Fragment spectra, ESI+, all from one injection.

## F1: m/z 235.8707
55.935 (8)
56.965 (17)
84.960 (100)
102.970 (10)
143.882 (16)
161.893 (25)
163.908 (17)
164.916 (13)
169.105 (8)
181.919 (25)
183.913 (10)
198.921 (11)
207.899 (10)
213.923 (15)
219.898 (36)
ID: Likely inorganic or metal-containing ion. It comes off at 0.1 min.

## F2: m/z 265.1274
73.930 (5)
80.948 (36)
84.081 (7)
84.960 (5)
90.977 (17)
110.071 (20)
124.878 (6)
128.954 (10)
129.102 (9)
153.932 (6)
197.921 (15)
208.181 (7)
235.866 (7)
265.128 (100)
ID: Tentative composition C10H18N4NaO3+. This ion alone may not settle the call. It comes off at 0.3 min.

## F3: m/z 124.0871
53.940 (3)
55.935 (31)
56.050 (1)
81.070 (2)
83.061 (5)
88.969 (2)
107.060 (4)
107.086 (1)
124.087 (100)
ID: C6H10N3+; most likely C6H9N3 as [M+H]+. No structure assigned. It comes off at 0.3 min.

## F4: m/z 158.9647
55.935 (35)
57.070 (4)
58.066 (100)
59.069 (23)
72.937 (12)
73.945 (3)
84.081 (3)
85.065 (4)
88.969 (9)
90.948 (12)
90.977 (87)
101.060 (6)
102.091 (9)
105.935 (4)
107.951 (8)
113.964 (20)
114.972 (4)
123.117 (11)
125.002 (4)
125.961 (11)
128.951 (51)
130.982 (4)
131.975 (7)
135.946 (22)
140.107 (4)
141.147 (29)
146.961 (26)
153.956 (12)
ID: Likely inorganic or metal-containing ion. It comes off at 0.3 min.

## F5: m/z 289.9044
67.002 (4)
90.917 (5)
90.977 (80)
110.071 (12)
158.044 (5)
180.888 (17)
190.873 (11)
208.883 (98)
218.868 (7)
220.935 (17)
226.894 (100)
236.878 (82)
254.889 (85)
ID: Likely inorganic or metal-containing ion. It comes off at 0.4 min.

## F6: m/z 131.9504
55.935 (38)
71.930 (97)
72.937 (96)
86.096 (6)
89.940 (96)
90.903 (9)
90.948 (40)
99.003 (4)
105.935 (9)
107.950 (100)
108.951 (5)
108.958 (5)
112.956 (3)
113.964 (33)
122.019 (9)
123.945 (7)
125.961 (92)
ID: Likely inorganic or metal-containing ion. It comes off at 0.4 min.

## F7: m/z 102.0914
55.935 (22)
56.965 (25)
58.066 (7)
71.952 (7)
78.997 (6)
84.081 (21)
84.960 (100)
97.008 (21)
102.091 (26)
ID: Composition C5H12NO+; not identified further. Much of the strong signal is not assigned to this ion. It comes off at 0.4 min.

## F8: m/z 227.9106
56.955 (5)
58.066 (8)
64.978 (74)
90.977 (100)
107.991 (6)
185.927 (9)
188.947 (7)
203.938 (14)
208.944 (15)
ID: Likely inorganic or metal-containing ion. It comes off at 0.6 min.

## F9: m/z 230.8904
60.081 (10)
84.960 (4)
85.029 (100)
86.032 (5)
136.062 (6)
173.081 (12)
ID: Unknown. It comes off at 0.8 min.

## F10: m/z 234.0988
85.029 (15) C4H5O2+
86.032 (11)
136.062 (100) C5H6N5+ loss of C5H6O2
208.883 (5)
ID: Tentative composition C10H12N5O2+. It comes off at 0.8 min.

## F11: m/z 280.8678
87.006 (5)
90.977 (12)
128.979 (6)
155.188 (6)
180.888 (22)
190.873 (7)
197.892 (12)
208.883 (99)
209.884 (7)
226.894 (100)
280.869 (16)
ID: Likely inorganic or metal-containing ion. It comes off at 1.1 min.

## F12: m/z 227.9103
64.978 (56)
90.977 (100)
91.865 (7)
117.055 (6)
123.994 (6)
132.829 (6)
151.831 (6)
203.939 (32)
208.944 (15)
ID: Likely inorganic or metal-containing ion. It comes off at 1.5 min.

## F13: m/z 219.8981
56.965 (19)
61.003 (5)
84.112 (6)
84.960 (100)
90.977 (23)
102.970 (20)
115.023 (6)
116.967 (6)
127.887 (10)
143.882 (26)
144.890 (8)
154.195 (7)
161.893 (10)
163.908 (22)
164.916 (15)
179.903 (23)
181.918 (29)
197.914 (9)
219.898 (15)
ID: Likely inorganic or metal-containing ion. It comes off at 1.7 min.

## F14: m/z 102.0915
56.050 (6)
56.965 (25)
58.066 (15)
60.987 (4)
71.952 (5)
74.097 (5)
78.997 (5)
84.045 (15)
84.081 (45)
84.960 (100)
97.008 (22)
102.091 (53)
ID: Composition C5H12NO+; not identified further. Much of the strong signal is not assigned to this ion. It comes off at 2.0 min.

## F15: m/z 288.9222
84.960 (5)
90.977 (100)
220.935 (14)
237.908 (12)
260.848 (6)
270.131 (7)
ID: Likely inorganic or metal-containing ion. It comes off at 2.3 min.

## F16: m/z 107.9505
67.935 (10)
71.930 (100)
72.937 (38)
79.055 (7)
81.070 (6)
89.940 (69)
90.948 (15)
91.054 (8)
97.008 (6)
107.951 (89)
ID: Likely inorganic or metal-containing ion. It comes off at 2.3 min.

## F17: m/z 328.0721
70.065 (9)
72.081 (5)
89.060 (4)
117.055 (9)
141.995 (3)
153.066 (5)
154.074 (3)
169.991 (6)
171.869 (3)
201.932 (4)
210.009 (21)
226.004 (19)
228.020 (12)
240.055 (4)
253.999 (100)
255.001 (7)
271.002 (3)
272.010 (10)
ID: Neutral losses: C4H8 to 272.010. By mass alone: 153.066 C7H9N2O2+, 117.055 C5H9O3+, 70.065 C4H8N+. It comes off at 2.5 min.

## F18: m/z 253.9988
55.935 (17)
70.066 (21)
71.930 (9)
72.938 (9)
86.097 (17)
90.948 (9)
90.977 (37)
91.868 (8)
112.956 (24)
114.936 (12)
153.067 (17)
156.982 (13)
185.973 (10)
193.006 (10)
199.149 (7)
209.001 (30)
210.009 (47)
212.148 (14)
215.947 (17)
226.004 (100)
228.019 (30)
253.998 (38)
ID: Neutral losses: CO to 226.004, CO2 to 210.009. By mass alone: 70.066 C4H8N+. It comes off at 2.6 min.

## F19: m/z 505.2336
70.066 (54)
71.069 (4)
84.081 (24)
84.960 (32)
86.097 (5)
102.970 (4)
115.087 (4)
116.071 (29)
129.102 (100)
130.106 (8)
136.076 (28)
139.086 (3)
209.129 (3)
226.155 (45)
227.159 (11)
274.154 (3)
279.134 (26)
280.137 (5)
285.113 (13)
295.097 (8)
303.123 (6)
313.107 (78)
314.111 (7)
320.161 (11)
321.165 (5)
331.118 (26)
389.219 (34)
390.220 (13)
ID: By mass alone: 136.076 C8H10NO+, 129.102 C6H13N2O+, 116.071 C5H10NO2+, 86.097 C5H12N+, 84.081 C5H10N+, 70.066 C4H8N+. It comes off at 2.6 min.

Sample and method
Source: Pseudomonas psychrophila
Acquired on: Q Exactive
Preparation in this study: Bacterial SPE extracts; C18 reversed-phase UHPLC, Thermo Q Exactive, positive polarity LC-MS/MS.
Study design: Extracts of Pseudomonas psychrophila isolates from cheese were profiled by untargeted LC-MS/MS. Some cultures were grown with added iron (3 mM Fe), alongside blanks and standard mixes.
Method: C18 RP, positive, Q Exactive
Title: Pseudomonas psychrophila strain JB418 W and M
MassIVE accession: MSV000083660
